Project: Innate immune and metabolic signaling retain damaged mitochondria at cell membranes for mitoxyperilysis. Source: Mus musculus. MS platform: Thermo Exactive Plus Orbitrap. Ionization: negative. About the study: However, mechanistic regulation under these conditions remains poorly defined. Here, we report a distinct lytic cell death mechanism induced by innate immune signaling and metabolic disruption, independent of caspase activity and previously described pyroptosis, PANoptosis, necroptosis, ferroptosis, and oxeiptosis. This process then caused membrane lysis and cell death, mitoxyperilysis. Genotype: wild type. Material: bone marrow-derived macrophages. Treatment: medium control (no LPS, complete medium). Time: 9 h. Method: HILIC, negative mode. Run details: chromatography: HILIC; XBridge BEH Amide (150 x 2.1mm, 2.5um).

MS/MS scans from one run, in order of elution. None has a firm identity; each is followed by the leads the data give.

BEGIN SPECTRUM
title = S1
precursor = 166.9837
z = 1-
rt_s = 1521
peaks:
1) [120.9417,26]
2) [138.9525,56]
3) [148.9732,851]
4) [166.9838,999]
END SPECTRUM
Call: Reads as iron adduct ion (FeC3H11O2S-). Estimated probability 0.82.

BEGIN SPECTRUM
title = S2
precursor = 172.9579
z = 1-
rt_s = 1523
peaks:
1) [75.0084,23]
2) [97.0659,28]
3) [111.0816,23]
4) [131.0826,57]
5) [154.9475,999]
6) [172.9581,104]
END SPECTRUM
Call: Likely inorganic or metal-containing ion. Estimated probability 0.80.

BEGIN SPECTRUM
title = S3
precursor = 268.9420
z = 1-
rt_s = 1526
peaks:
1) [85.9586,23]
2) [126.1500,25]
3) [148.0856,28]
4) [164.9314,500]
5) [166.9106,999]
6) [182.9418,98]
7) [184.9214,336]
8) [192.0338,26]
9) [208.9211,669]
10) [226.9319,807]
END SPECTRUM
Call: Likely inorganic or metal-containing ion. Estimated probability 0.80.

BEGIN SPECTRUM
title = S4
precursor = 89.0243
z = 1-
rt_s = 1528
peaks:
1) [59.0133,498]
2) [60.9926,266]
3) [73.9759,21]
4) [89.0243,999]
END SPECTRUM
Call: Ion formula probably C3H5O3-. Estimated probability 0.50.
Peak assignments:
- m/z 59.0133 C2H3O2-
- m/z 60.9926 CHO3-
- m/z 89.0243 precursor

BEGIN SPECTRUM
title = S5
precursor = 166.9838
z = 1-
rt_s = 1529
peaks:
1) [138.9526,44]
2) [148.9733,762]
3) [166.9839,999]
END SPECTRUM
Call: Reads as iron adduct ion (FeC3H11O2S-). Estimated probability 0.82.

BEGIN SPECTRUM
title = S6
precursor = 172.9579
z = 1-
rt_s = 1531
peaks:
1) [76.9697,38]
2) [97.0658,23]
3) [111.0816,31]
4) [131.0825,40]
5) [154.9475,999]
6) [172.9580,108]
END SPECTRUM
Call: Likely inorganic or metal-containing ion. Estimated probability 0.80.

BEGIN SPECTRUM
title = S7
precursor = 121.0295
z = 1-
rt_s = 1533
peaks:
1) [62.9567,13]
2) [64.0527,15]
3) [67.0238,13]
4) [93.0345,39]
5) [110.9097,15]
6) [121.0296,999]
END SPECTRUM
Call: Composition C7H5O2-; not identified further.

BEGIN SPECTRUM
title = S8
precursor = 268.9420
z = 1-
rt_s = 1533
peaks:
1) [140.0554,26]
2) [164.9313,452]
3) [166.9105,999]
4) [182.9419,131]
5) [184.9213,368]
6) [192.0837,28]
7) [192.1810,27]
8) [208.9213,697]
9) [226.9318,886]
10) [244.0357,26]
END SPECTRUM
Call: Likely inorganic or metal-containing ion. Estimated probability 0.80.

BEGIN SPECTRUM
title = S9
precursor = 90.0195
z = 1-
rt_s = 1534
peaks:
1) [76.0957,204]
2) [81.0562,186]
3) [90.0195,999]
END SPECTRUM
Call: Ion formula probably C2H4NO3-. A better scan would help confirm this.

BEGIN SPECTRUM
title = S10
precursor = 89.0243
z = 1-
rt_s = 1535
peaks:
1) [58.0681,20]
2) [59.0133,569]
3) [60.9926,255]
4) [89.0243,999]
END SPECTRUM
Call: Ion formula probably C3H5O3-. Estimated probability 0.54.
Peak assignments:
- m/z 59.0133 C2H3O2-
- m/z 60.9926 CHO3-
- m/z 89.0243 precursor

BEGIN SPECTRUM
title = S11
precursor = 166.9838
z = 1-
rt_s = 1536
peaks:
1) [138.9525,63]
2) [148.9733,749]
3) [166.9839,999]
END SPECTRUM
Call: Likely inorganic or metal-containing ion. Estimated probability 0.80.

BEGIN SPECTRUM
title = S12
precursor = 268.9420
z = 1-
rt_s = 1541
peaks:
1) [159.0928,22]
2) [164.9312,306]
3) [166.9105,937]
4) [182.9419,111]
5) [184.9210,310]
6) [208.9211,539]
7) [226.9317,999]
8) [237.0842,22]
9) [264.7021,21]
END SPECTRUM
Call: Likely inorganic or metal-containing ion. Estimated probability 0.80.

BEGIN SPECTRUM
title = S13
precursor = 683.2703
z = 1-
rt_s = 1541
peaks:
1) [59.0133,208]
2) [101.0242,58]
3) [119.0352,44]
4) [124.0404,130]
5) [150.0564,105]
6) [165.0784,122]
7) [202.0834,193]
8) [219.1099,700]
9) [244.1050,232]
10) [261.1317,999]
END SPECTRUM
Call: Low-mass fragments fit 124.0404 C6H6NO2-, 101.0242 C4H5O3-.

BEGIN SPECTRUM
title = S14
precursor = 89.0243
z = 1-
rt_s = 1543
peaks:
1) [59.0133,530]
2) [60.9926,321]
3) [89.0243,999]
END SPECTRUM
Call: Ion C3H5O3-, likely [M-H]- of C3H6O3; structure open. Estimated probability 0.86.
Peak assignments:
- m/z 59.0133 C2H3O2-
- m/z 60.9926 CHO3-
- m/z 89.0243 precursor
Structure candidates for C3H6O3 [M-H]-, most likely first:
- 3-hydroxypropionic acid, O=C(O)CCO, p=0.23
- Dihydroxyacetone, O=C(CO)CO, p=0.06
- monoethyl carbonate, CCOC(=O)O, p=0.05
- oxetane-2,2-diol, OC1(O)CCO1, p=0.05
- none of these, p=0.61

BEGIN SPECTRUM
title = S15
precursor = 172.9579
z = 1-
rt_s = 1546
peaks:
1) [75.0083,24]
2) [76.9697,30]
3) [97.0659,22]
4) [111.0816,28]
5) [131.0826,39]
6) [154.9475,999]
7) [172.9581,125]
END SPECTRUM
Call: Likely inorganic or metal-containing ion. Estimated probability 0.80.
